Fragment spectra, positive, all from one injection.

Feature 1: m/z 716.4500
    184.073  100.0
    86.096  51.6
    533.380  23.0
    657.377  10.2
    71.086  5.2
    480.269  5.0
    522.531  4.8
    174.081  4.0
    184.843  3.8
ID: Precursor loses C3H9N to 657.377. Fragments with one fitting formula: 86.096 C5H12N+, 71.086 C5H11+. tR 6.9 min.

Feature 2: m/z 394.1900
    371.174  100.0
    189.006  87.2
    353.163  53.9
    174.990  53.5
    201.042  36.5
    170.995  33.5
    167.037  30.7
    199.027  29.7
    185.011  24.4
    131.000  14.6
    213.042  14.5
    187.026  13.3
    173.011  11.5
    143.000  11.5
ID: No confident match or formula. tR 6.9 min.

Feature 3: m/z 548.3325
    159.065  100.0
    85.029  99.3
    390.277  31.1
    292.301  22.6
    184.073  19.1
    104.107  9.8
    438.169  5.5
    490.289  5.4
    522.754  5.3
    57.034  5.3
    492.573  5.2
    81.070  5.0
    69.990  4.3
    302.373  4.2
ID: A weak lead: PE 22:2, C27H50NO8P, [M+H]+. A better scan would help confirm this. tR 6.8 min.
Assigned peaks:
- 390.277: C20H41NO4P+
- 292.301: C20H38N+
- 184.073: C5H15NO4P+
- 159.065: C7H11O4+
- 104.107: C5H14NO+
- 85.029: C4H5O2+
- 81.070: C6H9+
- 57.034: C3H5O+

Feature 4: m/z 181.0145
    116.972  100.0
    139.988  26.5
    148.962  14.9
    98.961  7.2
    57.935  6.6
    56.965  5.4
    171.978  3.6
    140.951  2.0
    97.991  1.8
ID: Likely inorganic or metal-containing ion. tR 6.8 min.

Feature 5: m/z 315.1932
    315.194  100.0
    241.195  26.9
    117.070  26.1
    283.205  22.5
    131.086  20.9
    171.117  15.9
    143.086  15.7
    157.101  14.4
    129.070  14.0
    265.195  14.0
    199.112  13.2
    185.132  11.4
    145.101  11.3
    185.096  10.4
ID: Best ion formula, uncertain: C18H28NaO3+. Another ion of the same compound would help confirm this. tR 6.9 min.
Assigned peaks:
- 315.194: C18H28NaO3+ (precursor)
- 241.195: C18H25+ (H3NaO3 lost)
- 185.132: C14H17+
- 171.117: C13H15+
- 157.101: C12H13+
- 145.101: C11H13+
- 143.086: C11H11+
- 131.086: C10H11+
- 129.070: C10H9+
- 117.070: C9H9+

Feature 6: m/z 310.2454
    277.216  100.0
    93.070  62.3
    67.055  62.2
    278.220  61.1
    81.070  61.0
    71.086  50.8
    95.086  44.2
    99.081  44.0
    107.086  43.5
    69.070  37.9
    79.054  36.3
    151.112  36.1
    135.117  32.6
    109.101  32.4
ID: Best ion formula, uncertain: C19H33O3+. The selected precursor is its M+1 isotope peak. tR 6.7 min.

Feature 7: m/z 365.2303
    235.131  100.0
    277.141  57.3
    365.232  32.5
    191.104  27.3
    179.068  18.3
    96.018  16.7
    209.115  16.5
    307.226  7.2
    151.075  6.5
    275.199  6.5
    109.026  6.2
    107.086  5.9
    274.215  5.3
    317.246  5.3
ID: A weak lead: FA 18:2;O3 methyl ester, C19H34O5, [M+Na]+. tR 6.8 min.
Assigned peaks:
- 365.232: C19H34NaO5+ (precursor)
- 307.226: C19H31O3+ (H3NaO2 lost)
- 277.141: C14H22NaO4+ (C5H12O lost)
- 235.131: C12H20NaO3+
- 209.115: C10H18NaO3+
- 191.104: C10H16NaO2+
- 179.068: C8H12NaO3+
- 151.075: C9H11O2+
- 109.026: C4H6NaO2+
- 107.086: C8H11+

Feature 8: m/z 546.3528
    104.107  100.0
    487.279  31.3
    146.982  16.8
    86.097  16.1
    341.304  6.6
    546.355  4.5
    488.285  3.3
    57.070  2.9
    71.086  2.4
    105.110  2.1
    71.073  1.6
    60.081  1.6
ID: Ion C26H54NNaO7P+, likely [M+Na]+ of C26H54NO7P; structure open. Likely class: Glycerophospholipids. tR 6.8 min.
Assigned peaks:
- 546.355: C26H54NNaO7P+ (precursor)
- 487.279: C23H45NaO7P+ (C3H9N lost)
- 341.304: C21H41O3+
- 146.982: C2H5NaO4P+
- 104.107: C5H14NO+
- 86.097: C5H12N+

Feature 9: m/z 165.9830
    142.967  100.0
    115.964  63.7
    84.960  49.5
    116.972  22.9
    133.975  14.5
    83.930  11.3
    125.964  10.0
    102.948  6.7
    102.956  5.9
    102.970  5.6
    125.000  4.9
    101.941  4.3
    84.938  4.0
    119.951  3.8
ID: Likely inorganic or metal-containing ion. tR 6.8 min.

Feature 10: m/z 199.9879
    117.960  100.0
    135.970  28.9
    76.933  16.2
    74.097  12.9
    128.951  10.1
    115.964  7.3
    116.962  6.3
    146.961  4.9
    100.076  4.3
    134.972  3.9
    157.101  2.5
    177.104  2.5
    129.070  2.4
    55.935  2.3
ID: Likely inorganic or metal-containing ion. tR 6.8 min.

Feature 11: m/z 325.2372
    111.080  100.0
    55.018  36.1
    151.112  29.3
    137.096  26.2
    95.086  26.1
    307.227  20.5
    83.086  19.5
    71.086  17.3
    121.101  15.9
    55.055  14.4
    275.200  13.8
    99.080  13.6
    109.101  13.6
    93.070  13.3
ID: A weak lead: FA 18:3;O2 methyl ester, C19H32O4, [M+H]+. tR 6.8 min.
Assigned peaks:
- 307.227: C19H31O3+ (H2O lost)
- 275.200: C18H27O2+ (CH6O2 lost)
- 151.112: C10H15O+
- 137.096: C9H13O+
- 121.101: C9H13+
- 111.080: C7H11O+
- 109.101: C8H13+
- 99.080: C6H11O+
- 95.086: C7H11+
- 93.070: C7H9+
- 83.086: C6H11+
- 71.086: C5H11+
- 55.055: C4H7+
- 55.018: C3H3O+

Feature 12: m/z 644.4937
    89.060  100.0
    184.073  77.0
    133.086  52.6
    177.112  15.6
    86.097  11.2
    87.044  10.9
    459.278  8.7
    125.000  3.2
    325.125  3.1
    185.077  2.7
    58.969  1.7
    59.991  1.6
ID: Fragments with one fitting formula: 133.086 C6H13O3+, 89.060 C4H9O2+, 87.044 C4H7O2+, 86.097 C5H12N+. tR 6.9 min.

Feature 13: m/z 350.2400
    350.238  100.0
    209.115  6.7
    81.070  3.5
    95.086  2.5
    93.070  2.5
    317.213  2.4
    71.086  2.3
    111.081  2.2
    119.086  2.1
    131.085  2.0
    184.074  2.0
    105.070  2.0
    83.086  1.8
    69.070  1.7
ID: Fragments with one fitting formula: 131.085 C10H11+, 119.086 C9H11+, 111.081 C7H11O+, 105.070 C8H9+, 95.086 C7H11+, 93.070 C7H9+, 83.086 C6H11+, 81.070 C6H9+, 71.086 C5H11+, 69.070 C5H9+. tR 6.8 min.

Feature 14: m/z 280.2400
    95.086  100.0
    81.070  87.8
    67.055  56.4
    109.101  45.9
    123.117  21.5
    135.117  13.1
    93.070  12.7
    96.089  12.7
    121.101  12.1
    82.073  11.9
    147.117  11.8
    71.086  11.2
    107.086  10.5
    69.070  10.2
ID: Fragments with one fitting formula: 147.117 C11H15+, 135.117 C10H15+, 123.117 C9H15+, 121.101 C9H13+, 109.101 C8H13+, 107.086 C8H11+, 95.086 C7H11+, 93.070 C7H9+, 81.070 C6H9+, 71.086 C5H11+, 69.070 C5H9+, 67.055 C5H7+. tR 6.7 min.

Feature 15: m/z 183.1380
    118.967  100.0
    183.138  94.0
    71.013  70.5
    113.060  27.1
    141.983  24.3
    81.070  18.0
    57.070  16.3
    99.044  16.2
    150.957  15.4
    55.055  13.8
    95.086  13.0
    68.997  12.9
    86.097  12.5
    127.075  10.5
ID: Precursor loses C4H8 to 127.075. Fragments with one fitting formula: 127.075 C7H11O2+, 113.060 C6H9O2+, 99.044 C5H7O2+, 95.086 C7H11+, 81.070 C6H9+, 71.013 C3H3O2+, 57.070 C4H9+, 55.055 C4H7+. tR 6.8 min.

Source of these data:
Organism or sample type: Mus musculus
Mass spectrometer: Q Exactive
Sample: method: C18 reverse phase, positive ESI, Q Exactive; sex: female; extract: methanol-water (1:1)
Dataset: ABX 3D Mouse Plates 17-21
Repository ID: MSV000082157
